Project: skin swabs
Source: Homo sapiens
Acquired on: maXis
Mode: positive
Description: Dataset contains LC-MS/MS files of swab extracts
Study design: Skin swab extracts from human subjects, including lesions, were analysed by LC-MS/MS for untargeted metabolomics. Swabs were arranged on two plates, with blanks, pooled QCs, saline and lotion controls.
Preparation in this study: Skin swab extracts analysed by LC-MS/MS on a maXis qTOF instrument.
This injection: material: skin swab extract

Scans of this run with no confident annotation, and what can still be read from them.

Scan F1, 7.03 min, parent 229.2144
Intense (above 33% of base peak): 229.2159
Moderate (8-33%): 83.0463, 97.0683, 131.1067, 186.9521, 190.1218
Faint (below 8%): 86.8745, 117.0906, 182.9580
Tentative composition C14H29O2+. A better scan would help confirm this.

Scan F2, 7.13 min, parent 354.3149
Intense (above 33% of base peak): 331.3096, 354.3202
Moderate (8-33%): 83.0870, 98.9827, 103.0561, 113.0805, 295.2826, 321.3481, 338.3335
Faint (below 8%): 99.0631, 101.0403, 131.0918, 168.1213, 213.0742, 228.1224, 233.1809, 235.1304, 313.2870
Fragments with one fitting formula: 113.0805 C4H9N4+, 83.0870 C6H11+. No formula scored well. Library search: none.

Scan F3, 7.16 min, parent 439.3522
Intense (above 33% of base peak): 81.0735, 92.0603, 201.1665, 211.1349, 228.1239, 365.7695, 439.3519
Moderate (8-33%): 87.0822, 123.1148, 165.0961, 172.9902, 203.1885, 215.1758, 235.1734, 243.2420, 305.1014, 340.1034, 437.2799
Tentative composition C30H47O2+. A better scan would help confirm this. Some main peaks are unassigned, so the spectrum may be mixed.

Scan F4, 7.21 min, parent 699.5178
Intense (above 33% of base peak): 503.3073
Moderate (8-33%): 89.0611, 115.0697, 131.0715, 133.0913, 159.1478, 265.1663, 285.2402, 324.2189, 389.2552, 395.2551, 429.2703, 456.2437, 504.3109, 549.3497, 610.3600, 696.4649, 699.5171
Tentative composition C36H75O12+. This ion alone may not settle the call. Estimated probability 0.52.
Assigned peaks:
- 89.0611 C4H9O2+
- 131.0715 C6H11O3+
- 265.1663 C12H25O6+
- 285.2402 C17H33O3+
- 429.2703 C19H41O10+
- 503.3073 C22H47O12+
- 699.5171 precursor

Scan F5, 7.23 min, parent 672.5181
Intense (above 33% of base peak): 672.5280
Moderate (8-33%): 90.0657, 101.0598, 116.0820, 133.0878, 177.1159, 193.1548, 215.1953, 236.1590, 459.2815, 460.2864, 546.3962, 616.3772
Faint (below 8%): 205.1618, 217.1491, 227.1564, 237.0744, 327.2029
Tentative composition C34H74NO11+. A better scan would help confirm this. Estimated probability 0.67.
Assigned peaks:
- 101.0598 C5H9O2+
- 237.0744 C12H13O5+
- 327.2029 C14H31O8+
- 459.2815 C20H43O11+
- 672.5280 precursor

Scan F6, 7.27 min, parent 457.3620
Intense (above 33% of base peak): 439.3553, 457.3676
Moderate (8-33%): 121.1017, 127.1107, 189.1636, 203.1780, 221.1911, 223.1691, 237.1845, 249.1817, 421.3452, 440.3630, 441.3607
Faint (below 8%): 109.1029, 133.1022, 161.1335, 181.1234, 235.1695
Composition C30H49O3+; not identified further. A better scan would help confirm this. Estimated probability 0.92.
Assigned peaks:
- 109.1029 C8H13+
- 121.1017 C9H13+
- 127.1107 C8H15O+
- 133.1022 C10H13+
- 161.1335 C12H17+
- 181.1234 C11H17O2+
- 189.1636 C14H21+
- 203.1780 C15H23+
- 221.1911 C15H25O+
- 223.1691 C14H23O2+
- 235.1695 C15H23O2+
- 237.1845 C15H25O2+
- 249.1817 C16H25O2+
- 421.3452 C30H45O+ (2 H2O lost)
- 439.3553 C30H47O2+ (H2O lost)
- 457.3676 precursor
Possible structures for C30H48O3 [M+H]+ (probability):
- Isomangiferolic acid, CC(=CCCC(C)C1CCC2(C)C3CCC4C(C)(C)C(O)CCC45CC35CCC12C)C(=O)O: 7%
- C=C(C)C1CCC2(C)C(CCC3C4C5OCC4(CCC5(C)C)CCC32C)C1(C)CCC(=O)O: 4%
- none of these: 89%

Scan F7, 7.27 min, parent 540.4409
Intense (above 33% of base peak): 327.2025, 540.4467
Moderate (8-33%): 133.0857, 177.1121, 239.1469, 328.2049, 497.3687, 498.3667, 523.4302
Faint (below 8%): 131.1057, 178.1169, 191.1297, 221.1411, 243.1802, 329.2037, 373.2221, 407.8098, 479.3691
Tentative composition C35H58NO3+. Some main peaks are unassigned, so the spectrum may be mixed.

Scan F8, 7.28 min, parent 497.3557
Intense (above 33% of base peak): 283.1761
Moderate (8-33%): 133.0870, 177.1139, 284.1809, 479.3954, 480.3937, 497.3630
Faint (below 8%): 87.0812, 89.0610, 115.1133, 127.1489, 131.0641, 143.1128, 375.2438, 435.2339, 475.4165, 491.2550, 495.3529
Tentative composition C30H50NaO4+. This ion alone may not settle the call. Some main peaks are unassigned, so the spectrum may be mixed.

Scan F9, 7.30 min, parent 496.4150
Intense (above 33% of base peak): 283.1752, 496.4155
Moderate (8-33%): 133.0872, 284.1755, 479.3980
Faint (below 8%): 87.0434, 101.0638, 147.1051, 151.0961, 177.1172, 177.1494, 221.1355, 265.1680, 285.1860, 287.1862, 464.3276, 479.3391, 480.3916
Ion C26H58NO7+, likely [M+NH4]+ of C26H54O7; structure open. A better scan would help confirm this. Estimated probability 0.87.
Assigned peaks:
- 87.0434 C4H7O2+
- 283.1752 C12H27O7+
- 479.3980 C26H55O7+ (NH3 lost)
- 480.3916 C25H54NO7+ (CH4 lost)
- 496.4155 precursor
Possible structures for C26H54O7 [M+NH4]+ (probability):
- 3,6,9,12,15,18-Hexaoxadotriacontan-1-ol, CCCCCCCCCCCCCCOCCOCCOCCOCCOCCOCCO: 23%
- CCCCCCCCCCCCC(C)OCCOCCOCCOCCOCCOCCO (in silico): 4%
- none of these: 73%

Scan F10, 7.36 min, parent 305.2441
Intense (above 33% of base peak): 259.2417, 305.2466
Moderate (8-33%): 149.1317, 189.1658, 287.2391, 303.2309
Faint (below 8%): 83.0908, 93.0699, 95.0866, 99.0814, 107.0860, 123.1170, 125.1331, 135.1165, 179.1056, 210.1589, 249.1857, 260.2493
Ion C20H33O2+, likely [M+H]+ of C20H32O2; structure open. A better scan would help confirm this. Estimated probability 0.76.
Assigned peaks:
- 93.0699 C7H9+
- 95.0866 C7H11+
- 99.0814 C6H11O+
- 107.0860 C8H11+
- 123.1170 C9H15+
- 125.1331 C9H17+
- 135.1165 C10H15+
- 149.1317 C11H17+
- 179.1056 C11H15O2+
- 249.1857 C16H25O2+ (C4H8 lost)
- 259.2417 C19H31+ (CH2O2 lost)
- 287.2391 C20H31O+ (H2O lost)
- 305.2466 precursor

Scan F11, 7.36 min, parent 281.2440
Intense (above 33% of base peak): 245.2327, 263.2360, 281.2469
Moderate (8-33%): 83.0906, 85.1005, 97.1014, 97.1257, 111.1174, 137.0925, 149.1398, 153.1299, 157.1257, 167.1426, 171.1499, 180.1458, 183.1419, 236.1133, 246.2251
Composition C18H33O2+; not identified further. A better scan would help confirm this. Estimated probability 0.95.
Assigned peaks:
- 85.1005 C6H13+
- 97.1014 C7H13+
- 111.1174 C8H15+
- 167.1426 C11H19O+
- 263.2360 C18H31O+ (H2O lost)
- 281.2469 precursor

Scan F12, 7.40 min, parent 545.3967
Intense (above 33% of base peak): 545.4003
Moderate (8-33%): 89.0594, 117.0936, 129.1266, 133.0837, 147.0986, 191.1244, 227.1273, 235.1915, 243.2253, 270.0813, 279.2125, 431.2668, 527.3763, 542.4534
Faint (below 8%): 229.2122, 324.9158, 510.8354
Tentative composition C28H58NaO8+. This ion alone may not settle the call.

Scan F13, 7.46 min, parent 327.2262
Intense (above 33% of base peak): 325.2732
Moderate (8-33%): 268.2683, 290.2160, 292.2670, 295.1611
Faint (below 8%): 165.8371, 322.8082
Tentative composition C20H32NaO2+. This ion alone may not settle the call. Some main peaks are unassigned, so the spectrum may be mixed.

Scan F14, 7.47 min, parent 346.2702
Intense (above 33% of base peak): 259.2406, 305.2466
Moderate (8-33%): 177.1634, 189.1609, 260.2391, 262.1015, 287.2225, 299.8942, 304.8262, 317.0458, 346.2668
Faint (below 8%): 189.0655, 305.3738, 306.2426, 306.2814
Tentative composition C22H36NO2+. Estimated probability 0.70.
Assigned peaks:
- 177.1634 C13H21+
- 259.2406 C19H31+ (C3H5NO2 lost)
- 260.2391 C18H30N+ (C4H6O2 lost)
- 305.2466 C20H33O2+ (C2H3N lost)
- 306.2426 C19H32NO2+ (C3H4 lost)

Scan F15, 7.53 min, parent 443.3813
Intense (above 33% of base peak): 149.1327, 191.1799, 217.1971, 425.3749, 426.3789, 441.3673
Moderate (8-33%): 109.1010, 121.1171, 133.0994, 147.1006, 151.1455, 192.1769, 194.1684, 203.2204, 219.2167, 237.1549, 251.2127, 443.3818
Tentative composition C30H49O2+. The selected precursor is its M+2 isotope peak.

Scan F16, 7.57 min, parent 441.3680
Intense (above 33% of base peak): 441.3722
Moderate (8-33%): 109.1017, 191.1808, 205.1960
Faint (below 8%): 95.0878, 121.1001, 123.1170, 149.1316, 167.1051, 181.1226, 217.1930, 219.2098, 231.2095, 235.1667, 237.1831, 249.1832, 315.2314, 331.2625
Ion C30H49O2+, likely [M+H]+ of C30H48O2; structure open. Estimated probability 0.88.
Assigned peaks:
- 109.1017 C8H13+
- 121.1001 C9H13+
- 123.1170 C9H15+
- 149.1316 C11H17+
- 167.1051 C10H15O2+
- 181.1226 C11H17O2+
- 191.1808 C14H23+
- 205.1960 C15H25+
- 217.1930 C16H25+
- 219.2098 C16H27+
- 231.2095 C17H27+
- 235.1667 C15H23O2+
- 237.1831 C15H25O2+
- 249.1832 C16H25O2+
- 315.2314 C21H31O2+
- 331.2625 C22H35O2+
- 441.3722 precursor

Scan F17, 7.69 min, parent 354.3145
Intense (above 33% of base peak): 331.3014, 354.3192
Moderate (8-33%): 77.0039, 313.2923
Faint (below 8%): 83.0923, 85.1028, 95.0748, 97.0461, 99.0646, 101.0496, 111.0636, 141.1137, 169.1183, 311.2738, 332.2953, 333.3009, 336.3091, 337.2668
Fragments with one fitting formula: 99.0646 C3H7N4+, 85.1028 C6H13+. No formula scored well. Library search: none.

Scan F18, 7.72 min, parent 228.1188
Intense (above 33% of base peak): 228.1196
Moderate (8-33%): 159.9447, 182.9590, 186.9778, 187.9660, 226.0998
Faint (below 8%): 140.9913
Composition C9H19NNaO4+; not identified further. This ion alone may not settle the call.

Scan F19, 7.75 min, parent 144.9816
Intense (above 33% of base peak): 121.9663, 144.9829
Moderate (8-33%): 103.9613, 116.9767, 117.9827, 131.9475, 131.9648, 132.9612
Likely inorganic or metal-containing ion. Estimated probability 0.80.

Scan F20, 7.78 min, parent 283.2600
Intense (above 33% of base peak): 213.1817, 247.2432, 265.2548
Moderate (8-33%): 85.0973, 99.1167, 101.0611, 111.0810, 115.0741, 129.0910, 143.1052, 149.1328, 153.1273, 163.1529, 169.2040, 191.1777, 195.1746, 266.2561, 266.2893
A weak lead: FA 18:1, C18H34O2, [M+H]+. Estimated probability 0.58.
Assigned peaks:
- 99.1167 C7H15+
- 101.0611 C5H9O2+
- 111.0810 C7H11O+
- 115.0741 C6H11O2+
- 129.0910 C7H13O2+
- 143.1052 C8H15O2+
- 149.1328 C11H17+
- 153.1273 C10H17O+
- 195.1746 C13H23O+ (C5H12O lost)
- 247.2432 C18H31+ (2 H2O lost)
- 265.2548 C18H33O+ (H2O lost)

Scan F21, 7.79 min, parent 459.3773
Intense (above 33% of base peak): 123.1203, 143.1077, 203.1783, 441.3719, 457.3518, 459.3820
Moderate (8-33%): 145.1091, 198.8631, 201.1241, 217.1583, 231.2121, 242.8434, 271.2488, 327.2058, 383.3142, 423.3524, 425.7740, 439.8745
Tentative composition C30H51O3+. A better scan would help confirm this. Some main peaks are unassigned, so the spectrum may be mixed.

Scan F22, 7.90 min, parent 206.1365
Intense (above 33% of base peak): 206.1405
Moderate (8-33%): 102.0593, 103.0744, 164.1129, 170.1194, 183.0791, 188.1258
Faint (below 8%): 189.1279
Composition C9H20NO4+; not identified further. A better scan would help confirm this.

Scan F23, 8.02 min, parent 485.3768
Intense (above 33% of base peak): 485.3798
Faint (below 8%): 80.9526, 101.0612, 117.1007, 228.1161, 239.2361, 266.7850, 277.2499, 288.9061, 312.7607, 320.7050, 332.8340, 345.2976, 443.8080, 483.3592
Tentative composition C26H54NaO6+. This ion alone may not settle the call.

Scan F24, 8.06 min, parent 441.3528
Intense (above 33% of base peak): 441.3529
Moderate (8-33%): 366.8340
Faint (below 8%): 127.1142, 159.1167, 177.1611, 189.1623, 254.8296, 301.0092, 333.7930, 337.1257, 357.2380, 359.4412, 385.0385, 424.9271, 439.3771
Tentative composition C24H50NaO5+. This ion alone may not settle the call.

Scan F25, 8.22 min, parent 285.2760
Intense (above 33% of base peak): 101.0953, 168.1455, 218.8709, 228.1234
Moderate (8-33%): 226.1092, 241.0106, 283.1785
Tentative composition C18H37O2+. A better scan would help confirm this.
